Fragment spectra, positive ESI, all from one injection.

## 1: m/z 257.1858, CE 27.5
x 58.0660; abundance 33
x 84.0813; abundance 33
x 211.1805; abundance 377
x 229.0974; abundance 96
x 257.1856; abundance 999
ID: C13H25N2O3+; most likely C13H24N2O3 as [M+H]+. No structure assigned. Likely class: Carboxylic acids and derivatives. (p = 0.77).
Peak assignments: m/z 58.0660 C3H8N+; m/z 84.0813 C5H10N+; m/z 211.1805 C12H23N2O+ loss of CH2O2; m/z 257.1856 C13H25N2O3+ precursor

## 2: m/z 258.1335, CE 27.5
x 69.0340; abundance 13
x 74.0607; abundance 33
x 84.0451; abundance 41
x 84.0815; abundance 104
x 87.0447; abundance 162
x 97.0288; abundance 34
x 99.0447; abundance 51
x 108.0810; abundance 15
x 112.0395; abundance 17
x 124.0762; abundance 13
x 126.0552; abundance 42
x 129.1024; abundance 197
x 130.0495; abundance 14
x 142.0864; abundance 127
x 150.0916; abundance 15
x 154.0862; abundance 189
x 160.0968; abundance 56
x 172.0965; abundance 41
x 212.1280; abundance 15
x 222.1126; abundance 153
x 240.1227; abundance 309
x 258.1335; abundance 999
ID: C12H20NO5+; most likely C12H19NO5 as [M+H]+. No structure assigned. (p = 0.83).
Peak assignments: m/z 69.0340 C4H5O+; m/z 74.0607 C3H8NO+; m/z 84.0451 C4H6NO+; m/z 84.0815 C5H10N+; m/z 87.0447 C4H7O2+; m/z 97.0288 C5H5O2+; m/z 99.0447 C5H7O2+; m/z 108.0810 C7H10N+; m/z 112.0395 C5H6NO2+; m/z 124.0762 C7H10NO+; m/z 126.0552 C6H8NO2+; m/z 130.0495 C5H8NO3+; m/z 142.0864 C7H12NO2+; m/z 150.0916 C9H12NO+; m/z 154.0862 C8H12NO2+; m/z 160.0968 C7H14NO3+ loss of C5H6O2; m/z 172.0965 C8H14NO3+ loss of C4H6O2; m/z 212.1280 C11H18NO3+ loss of CH2O2; m/z 222.1126 C12H16NO3+ loss of 2 H2O; m/z 240.1227 C12H18NO4+ loss of H2O; m/z 258.1335 C12H20NO5+ precursor

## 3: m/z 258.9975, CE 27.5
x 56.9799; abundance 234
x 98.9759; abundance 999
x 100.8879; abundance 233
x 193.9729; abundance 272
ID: Likely inorganic or metal-containing ion. (p = 0.65).

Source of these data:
Species named by the depositors: Coptis chinensis
Instrument: Q Exactive
Data set: Reference metabolome of Coptis chinensis, several tissues, redundant spectra removed
